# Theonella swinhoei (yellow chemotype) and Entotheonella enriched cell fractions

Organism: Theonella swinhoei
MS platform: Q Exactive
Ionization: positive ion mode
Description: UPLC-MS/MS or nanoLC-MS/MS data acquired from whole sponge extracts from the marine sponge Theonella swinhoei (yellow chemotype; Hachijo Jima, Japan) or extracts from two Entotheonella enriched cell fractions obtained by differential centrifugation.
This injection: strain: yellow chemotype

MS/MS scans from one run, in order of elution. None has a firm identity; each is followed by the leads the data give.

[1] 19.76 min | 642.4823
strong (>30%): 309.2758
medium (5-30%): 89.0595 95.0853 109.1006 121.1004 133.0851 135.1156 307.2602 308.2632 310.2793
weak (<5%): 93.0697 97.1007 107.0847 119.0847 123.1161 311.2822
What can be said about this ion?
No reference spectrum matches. Tentative formulas, best first: C43H64NO3+ 0.29. Fragments with one fitting formula: 109.1006 C8H13+, 95.0853 C7H11+, 89.0595 C4H9O2+. Commonly read as 89.0595 (polyethylene glycol unit), though other structures fit.

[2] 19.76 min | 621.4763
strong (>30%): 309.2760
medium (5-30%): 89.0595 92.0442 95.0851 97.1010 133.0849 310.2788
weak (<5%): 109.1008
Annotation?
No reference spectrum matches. No confident formula. Fragments with one fitting formula: 133.0849 C6H13O3+, 95.0851 C7H11+, 89.0595 C4H9O2+.

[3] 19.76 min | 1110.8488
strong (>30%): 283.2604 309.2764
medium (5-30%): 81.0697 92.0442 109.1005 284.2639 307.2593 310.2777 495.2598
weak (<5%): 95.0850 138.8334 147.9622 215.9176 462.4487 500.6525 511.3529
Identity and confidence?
Tentatively CCCCCCCCCCCC(=O)OCCOCCOCCOCCOCCOC(=O)CCCCCCC or a related isomer (C30H58O8, [2M+NH4]+). Another ion of the same compound would help confirm this.

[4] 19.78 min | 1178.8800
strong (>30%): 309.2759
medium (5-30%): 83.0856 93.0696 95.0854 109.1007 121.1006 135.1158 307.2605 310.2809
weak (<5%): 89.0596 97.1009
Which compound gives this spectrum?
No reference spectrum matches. No confident formula. Fragments with one fitting formula: 109.1007 C8H13+, 95.0854 C7H11+, 83.0856 C6H11+.

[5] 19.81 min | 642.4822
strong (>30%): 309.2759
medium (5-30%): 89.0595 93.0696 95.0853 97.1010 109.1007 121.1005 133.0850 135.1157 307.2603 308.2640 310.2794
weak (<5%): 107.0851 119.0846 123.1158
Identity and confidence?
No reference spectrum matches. No confident formula. Fragments with one fitting formula: 133.0850 C6H13O3+, 95.0853 C7H11+, 89.0595 C4H9O2+. Commonly read as 89.0595 (polyethylene glycol unit), though other structures fit.

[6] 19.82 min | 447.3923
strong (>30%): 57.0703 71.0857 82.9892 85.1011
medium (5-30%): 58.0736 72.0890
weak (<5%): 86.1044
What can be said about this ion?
Likely formula C26H55O3P ([M+H]+, ion C26H56O3P+).
Structure candidates for C26H55O3P [M+H]+, most likely first: ditridecyl hydrogen phosphite, CCCCCCCCCCCCCOP(O)OCCCCCCCCCCCCC (30%); bis(11-methyldodecyl) hydrogen phosphite, CC(C)CCCCCCCCCCOP(O)OCCCCCCCCCCC(C)C (7%); octyl bis(3,5,5-trimethylhexyl) phosphite, CCCCCCCCOP(OCCC(C)CC(C)(C)C)OCCC(C)CC(C)(C)C (4%); decyl dioctyl phosphite, CCCCCCCCCCOP(OCCCCCCCC)OCCCCCCCC (4%); CC(C)CCCCCCCOP(OCCCCCC(C)C)OCCCCCC(C)C (in silico) (3%); not listed (52%)

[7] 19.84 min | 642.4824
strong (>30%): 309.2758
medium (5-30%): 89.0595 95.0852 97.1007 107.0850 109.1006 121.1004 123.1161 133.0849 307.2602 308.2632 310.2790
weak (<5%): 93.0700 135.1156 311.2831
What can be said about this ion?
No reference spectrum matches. No confident formula. Fragments with one fitting formula: 133.0849 C6H13O3+, 95.0852 C7H11+, 89.0595 C4H9O2+. Commonly read as 89.0595 (polyethylene glycol unit), though other structures fit.

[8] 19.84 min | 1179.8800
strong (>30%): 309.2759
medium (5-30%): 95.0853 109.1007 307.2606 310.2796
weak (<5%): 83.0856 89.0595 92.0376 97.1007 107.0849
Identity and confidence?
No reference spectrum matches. No confident formula. Fragments with one fitting formula: 109.1007 C8H13+, 95.0853 C7H11+.

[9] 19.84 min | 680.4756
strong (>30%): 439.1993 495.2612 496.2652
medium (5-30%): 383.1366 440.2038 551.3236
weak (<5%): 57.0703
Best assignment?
Tentatively Tris(2,4-di-tert-butylphenyl)phosphate, CC(C)(C)c1ccc(OP(=O)(Oc2ccc(C(C)(C)C)cc2C(C)(C)C)Oc2ccc(C(C)(C)C)cc2C(C)(C)C)c(C(C)(C)C)c1 or a related isomer (C42H63O4P, [M+NH4]+).
Structure candidates for C42H63O4P [M+NH4]+, most likely first: Tris(2,4-di-tert-butylphenyl)phosphate, CC(C)(C)c1ccc(OP(=O)(Oc2ccc(C(C)(C)C)cc2C(C)(C)C)Oc2ccc(C(C)(C)C)cc2C(C)(C)C)c(C(C)(C)C)c1 (47%); tris(3,5-ditert-butylphenyl) phosphate, CC(C)(C)c1cc(OP(=O)(Oc2cc(C(C)(C)C)cc(C(C)(C)C)c2)Oc2cc(C(C)(C)C)cc(C(C)(C)C)c2)cc(C(C)(C)C)c1 (3%); not listed (50%)

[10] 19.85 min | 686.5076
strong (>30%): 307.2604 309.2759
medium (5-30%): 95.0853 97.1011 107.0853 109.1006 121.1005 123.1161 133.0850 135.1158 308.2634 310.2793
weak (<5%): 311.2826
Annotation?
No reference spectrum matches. No confident formula. Fragments with one fitting formula: 133.0850 C6H13O3+, 109.1006 C8H13+, 95.0853 C7H11+.

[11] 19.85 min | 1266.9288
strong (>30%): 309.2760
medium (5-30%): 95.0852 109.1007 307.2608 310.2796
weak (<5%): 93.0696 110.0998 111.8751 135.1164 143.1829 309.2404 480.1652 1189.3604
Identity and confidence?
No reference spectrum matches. No confident formula. Fragments with one fitting formula: 109.1007 C8H13+, 95.0852 C7H11+.

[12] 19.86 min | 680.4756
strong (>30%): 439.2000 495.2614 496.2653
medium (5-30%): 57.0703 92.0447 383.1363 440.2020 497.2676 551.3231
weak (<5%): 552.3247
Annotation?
Tentatively Tris(2,4-di-tert-butylphenyl)phosphate, CC(C)(C)c1ccc(OP(=O)(Oc2ccc(C(C)(C)C)cc2C(C)(C)C)Oc2ccc(C(C)(C)C)cc2C(C)(C)C)c(C(C)(C)C)c1 or a related isomer (C42H63O4P, [M+NH4]+).
Structure candidates for C42H63O4P [M+NH4]+, most likely first: Tris(2,4-di-tert-butylphenyl)phosphate, CC(C)(C)c1ccc(OP(=O)(Oc2ccc(C(C)(C)C)cc2C(C)(C)C)Oc2ccc(C(C)(C)C)cc2C(C)(C)C)c(C(C)(C)C)c1 (47%); tris(3,5-ditert-butylphenyl) phosphate, CC(C)(C)c1cc(OP(=O)(Oc2cc(C(C)(C)C)cc(C(C)(C)C)c2)Oc2cc(C(C)(C)C)cc(C(C)(C)C)c2)cc(C(C)(C)C)c1 (3%); not listed (50%)

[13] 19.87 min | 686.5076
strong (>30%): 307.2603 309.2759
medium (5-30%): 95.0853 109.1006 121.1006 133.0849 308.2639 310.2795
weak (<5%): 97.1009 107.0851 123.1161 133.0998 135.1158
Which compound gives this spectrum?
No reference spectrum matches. Tentative formulas, best first: C45H68NO4+ 0.08. Fragments with one fitting formula: 133.0849 C6H13O3+, 109.1006 C8H13+, 95.0853 C7H11+.

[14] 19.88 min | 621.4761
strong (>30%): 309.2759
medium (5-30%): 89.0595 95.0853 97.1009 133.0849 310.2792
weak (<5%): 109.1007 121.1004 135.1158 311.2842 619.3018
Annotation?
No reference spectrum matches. No confident formula. Fragments with one fitting formula: 133.0849 C6H13O3+, 95.0853 C7H11+, 89.0595 C4H9O2+.

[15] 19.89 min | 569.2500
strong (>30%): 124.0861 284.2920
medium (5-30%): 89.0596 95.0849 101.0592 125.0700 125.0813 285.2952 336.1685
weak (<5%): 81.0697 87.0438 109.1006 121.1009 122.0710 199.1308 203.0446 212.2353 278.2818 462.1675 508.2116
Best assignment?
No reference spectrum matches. No confident formula. Fragments with one fitting formula: 125.0813 C5H9N4+, 125.0700 C6H9N2O+, 124.0861 C6H10N3+.
